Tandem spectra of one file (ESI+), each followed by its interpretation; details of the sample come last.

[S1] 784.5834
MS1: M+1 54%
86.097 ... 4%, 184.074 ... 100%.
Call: C44H83NO8P+; most likely C44H82NO8P as [M+H]+. No structure assigned. Estimated probability 0.88. Retention 10.5 min. CE 27.5.
Peaks:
m/z 184.074 C5H15NO4P+
m/z 86.097 C5H12N+

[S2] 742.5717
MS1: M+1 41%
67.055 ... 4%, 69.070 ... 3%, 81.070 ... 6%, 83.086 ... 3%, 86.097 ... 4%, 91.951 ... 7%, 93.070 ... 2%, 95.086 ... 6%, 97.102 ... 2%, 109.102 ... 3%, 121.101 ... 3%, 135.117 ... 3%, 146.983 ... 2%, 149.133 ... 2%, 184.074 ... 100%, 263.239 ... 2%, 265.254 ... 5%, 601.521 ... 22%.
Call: C42H81NO7P+; most likely C42H80NO7P as [M+H]+. No structure assigned. Class: Glycerophospholipids. Estimated probability 0.84. Retention 9.6 min. CE 27.5.
Peaks:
m/z 601.521 C39H69O4+ loss of C3H12NO3P
m/z 265.254 C18H33O+
m/z 184.074 C5H15NO4P+
m/z 95.086 C7H11+
m/z 86.097 C5H12N+
m/z 81.070 C6H9+

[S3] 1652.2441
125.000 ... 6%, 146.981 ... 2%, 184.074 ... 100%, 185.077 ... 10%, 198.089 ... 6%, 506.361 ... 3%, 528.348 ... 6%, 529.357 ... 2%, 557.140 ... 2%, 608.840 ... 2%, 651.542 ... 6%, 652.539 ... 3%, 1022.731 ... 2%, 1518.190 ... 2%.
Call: Best ion formula, uncertain: C94H177N2O16P2+. The spectrum may be mixed. Retention 12.5 min. CE 27.5.
Peaks:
m/z 198.089 C6H17NO4P+
m/z 184.074 C5H15NO4P+

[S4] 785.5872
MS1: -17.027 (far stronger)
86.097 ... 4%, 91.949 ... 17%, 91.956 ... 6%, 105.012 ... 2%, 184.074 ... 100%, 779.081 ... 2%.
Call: Best ion formula, uncertain: C43H82N2O8P+. Another ion of the same compound would help confirm this. Estimated probability 0.73. Retention 11.3 min. CE 27.5.
Peaks:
m/z 184.074 C5H15NO4P+
m/z 86.097 C5H12N+

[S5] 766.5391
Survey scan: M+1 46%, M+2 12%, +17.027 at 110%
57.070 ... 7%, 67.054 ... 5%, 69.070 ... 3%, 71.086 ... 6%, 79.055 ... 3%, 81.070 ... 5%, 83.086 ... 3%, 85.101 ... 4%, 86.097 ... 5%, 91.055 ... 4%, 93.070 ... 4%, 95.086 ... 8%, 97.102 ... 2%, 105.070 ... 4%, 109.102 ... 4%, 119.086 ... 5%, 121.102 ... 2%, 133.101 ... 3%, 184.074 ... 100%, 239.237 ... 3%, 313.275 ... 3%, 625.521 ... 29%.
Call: Composition C43H77NO8P+; not identified further. A better scan would help confirm this. Estimated probability 0.96. Retention 10.1 min. CE 27.5.
Peaks:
m/z 625.521 C41H69O4+ loss of C2H8NO4P
m/z 184.074 C5H15NO4P+
m/z 119.086 C9H11+
m/z 109.102 C8H13+
m/z 95.086 C7H11+
m/z 93.070 C7H9+
m/z 91.055 C7H7+
m/z 86.097 C5H12N+
m/z 81.070 C6H9+
m/z 71.086 C5H11+
m/z 67.054 C5H7+
m/z 57.070 C4H9+

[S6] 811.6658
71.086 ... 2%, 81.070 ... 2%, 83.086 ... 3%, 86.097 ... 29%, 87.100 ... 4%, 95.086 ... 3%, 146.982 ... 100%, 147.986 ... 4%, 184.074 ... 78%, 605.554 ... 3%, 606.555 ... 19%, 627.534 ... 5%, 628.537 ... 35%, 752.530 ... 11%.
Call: Composition C47H92N2O6P+; not identified further. The spectrum may be mixed. Retention 12.8 min. CE 27.5.

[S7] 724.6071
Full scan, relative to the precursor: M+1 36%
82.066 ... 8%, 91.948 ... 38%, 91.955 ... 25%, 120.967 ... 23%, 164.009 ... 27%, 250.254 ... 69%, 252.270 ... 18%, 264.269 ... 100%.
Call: Likely the lipid HexCer 37:1;O2 (C43H83NO8, [M+H-H2O]+). Estimated probability 0.72. Retention 12.2 min. CE 27.5.
Peaks:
m/z 264.269 C18H34N+
m/z 252.270 C17H34N+
m/z 250.254 C17H32N+
m/z 82.066 C5H8N+

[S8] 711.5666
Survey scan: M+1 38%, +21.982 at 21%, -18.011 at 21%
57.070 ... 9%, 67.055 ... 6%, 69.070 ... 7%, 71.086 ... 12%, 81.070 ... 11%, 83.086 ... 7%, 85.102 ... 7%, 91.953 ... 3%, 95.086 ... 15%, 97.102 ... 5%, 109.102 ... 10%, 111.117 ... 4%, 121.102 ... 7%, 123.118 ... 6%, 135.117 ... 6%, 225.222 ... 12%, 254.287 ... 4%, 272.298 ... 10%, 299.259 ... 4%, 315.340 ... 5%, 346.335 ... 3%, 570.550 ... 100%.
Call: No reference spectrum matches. Formula: undetermined. Precursor loses C2H8NO4P to 570.550. Small ions: 135.117 C10H15+, 123.118 C9H15+, 121.102 C9H13+, 109.102 C8H13+, 97.102 C7H13+, 95.086 C7H11+, 85.102 C6H13+, 83.086 C6H11+, 81.070 C6H9+, 71.086 C5H11+, 69.070 C5H9+, 67.055 C5H7+, 57.070 C4H9+. Retention 10.0 min. CE 27.5.

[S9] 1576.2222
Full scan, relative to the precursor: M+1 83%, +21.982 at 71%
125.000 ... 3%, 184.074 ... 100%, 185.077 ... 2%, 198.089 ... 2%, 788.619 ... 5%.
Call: Likely the lipid PC 36:1 (C44H86NO8P, [2M+H]+). Another ion of the same compound would help confirm this. Estimated probability 0.88. Retention 12.7 min. CE 27.5.
Peaks:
m/z 184.074 C5H15NO4P+

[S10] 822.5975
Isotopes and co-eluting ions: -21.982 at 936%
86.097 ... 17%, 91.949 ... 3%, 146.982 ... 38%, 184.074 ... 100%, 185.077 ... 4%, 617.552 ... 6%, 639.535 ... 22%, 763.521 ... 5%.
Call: Best ion formula, uncertain: C45H86NNaO8P+. Another ion of the same compound would help confirm this. Estimated probability 0.81. Retention 12.0 min. CE 27.5.
Peaks:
m/z 763.521 C42H77NaO8P+ loss of C3H9N
m/z 146.982 C2H5NaO4P+
m/z 86.097 C5H12N+

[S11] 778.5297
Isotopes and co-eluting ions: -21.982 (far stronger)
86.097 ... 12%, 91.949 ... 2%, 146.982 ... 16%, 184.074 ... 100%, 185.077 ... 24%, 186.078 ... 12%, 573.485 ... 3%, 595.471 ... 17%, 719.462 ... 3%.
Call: C44H77NO8P+; most likely C44H76NO8P as [M+H]+. No structure assigned. Estimated probability 0.90. Retention 8.5 min. CE 27.5.
Peaks:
m/z 184.074 C5H15NO4P+
m/z 86.097 C5H12N+

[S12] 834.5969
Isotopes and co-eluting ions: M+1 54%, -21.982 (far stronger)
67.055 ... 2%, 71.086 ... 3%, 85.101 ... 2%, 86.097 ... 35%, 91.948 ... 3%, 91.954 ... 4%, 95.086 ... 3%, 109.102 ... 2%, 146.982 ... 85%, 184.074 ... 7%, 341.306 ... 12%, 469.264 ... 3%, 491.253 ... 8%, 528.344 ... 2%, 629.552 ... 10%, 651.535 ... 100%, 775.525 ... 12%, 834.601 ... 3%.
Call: C46H86NNaO8P+; most likely C46H86NO8P as [M+Na]+. No structure assigned. Estimated probability 0.80. Retention 12.7 min. CE 27.5.
Peaks:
m/z 834.601 C46H86NNaO8P+ (precursor)
m/z 775.525 C43H77NaO8P+ loss of C3H9N
m/z 491.253 C25H41NaO6P+
m/z 341.306 C21H41O3+
m/z 146.982 C2H5NaO4P+
m/z 86.097 C5H12N+

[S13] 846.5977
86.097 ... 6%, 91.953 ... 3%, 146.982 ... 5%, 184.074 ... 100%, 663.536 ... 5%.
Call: Best ion formula, uncertain: C47H86NNaO8P+. Class: Glycerophospholipids. A better scan would help confirm this. Estimated probability 0.90. The spectrum may be mixed. Retention 11.6 min. CE 27.5.
Peaks:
m/z 146.982 C2H5NaO4P+
m/z 86.097 C5H12N+

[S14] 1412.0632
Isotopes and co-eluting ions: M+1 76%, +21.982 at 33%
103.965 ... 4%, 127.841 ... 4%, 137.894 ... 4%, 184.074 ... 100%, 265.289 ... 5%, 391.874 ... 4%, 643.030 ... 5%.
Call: Likely the lipid PC 30:0 (C38H76NO8P, [2M+H]+). Another ion of the same compound would help confirm this. Estimated probability 0.86. Retention 8.7 min. CE 27.5.
Peaks:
m/z 265.289 C19H37+
m/z 184.074 C5H15NO4P+

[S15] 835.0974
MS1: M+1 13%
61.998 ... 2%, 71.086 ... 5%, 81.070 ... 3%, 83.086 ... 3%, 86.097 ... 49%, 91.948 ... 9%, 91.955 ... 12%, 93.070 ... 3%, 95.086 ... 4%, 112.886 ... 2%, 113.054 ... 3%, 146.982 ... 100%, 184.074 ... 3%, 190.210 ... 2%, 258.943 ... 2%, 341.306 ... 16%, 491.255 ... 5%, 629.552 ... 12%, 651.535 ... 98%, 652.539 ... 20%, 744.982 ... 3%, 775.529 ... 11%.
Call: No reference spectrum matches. Formula: undetermined. Small ions: 86.097 C5H12N+, 71.086 C5H11+. Retention 12.6 min. CE 27.5.

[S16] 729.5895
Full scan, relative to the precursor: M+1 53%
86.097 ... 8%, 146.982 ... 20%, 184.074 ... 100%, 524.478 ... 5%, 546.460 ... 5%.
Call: Lipid SM 36:2;O2 (C41H81N2O6P, [M+H]+); chains and positions are not fixed. A better scan would help confirm this. Estimated probability 0.93. Retention 8.6 min. CE 27.5.
Peaks:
m/z 184.074 C5H15NO4P+
m/z 86.097 C5H12N+

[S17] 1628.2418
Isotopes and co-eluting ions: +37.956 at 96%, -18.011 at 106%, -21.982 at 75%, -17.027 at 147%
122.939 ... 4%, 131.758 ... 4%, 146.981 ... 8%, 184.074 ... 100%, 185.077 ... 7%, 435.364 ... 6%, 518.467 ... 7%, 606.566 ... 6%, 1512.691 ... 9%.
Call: Lipid PC 38:2 (C46H88NO8P, [2M+H]+); chains and positions are not fixed. Another ion of the same compound would help confirm this. Estimated probability 0.92. Retention 12.8 min. CE 27.5.
Peaks:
m/z 184.074 C5H15NO4P+

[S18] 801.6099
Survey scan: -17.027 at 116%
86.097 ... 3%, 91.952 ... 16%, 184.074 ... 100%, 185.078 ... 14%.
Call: A weak lead: PC 34:1, C42H82NO8P, [M+CH3CN+H]+. Another ion of the same compound would help confirm this. Estimated probability 0.53. Retention 13.0 min. CE 27.5.
Peaks:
m/z 184.074 C5H15NO4P+

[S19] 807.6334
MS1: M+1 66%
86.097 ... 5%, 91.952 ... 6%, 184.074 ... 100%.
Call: A weak lead: SM 42:5;O2, C47H87N2O6P, [M+H]+. Estimated probability 0.68. Retention 10.5 min. CE 27.5.
Peaks:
m/z 184.074 C5H15NO4P+
m/z 86.097 C5H12N+

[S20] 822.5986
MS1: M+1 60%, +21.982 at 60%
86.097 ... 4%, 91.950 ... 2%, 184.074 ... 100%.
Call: C47H85NO8P+; most likely C47H84NO8P as [M+H]+. No structure assigned. Class: Glycerophospholipids. Estimated probability 0.90. Retention 10.5 min. CE 27.5.
Peaks:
m/z 184.074 C5H15NO4P+
m/z 86.097 C5H12N+

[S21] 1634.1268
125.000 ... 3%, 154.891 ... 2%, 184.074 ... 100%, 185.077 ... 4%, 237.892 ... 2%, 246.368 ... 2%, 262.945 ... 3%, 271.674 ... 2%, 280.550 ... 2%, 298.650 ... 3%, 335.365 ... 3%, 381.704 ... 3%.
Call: Likely the lipid PC 38:6 (C46H80NO8P, [2M+Na]+). Another ion of the same compound would help confirm this. Estimated probability 0.85. Retention 9.7 min. CE 27.5.

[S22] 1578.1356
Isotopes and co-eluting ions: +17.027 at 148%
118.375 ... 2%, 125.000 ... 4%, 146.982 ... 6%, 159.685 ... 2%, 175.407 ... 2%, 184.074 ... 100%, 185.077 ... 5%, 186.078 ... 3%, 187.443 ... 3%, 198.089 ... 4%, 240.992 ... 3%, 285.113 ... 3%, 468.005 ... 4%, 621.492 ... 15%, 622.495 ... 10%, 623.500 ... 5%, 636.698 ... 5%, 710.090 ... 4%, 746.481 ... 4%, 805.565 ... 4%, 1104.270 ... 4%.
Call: Best ion formula, uncertain: C90H160N2NaO14P2+. Retention 8.8 min. CE 27.5.

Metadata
Organism: Mus musculus
Instrument: Thermo Q Exactive Orbitrap
This injection: treatment: dimethyl fumarate; material: blood plasma; medium: linoleic acid-enriched diet; diet: LA; chromatography: Reversed phase; Thermo Acclaim C30 (150 x 2.1mm,3um); sample source: Plasma
Title: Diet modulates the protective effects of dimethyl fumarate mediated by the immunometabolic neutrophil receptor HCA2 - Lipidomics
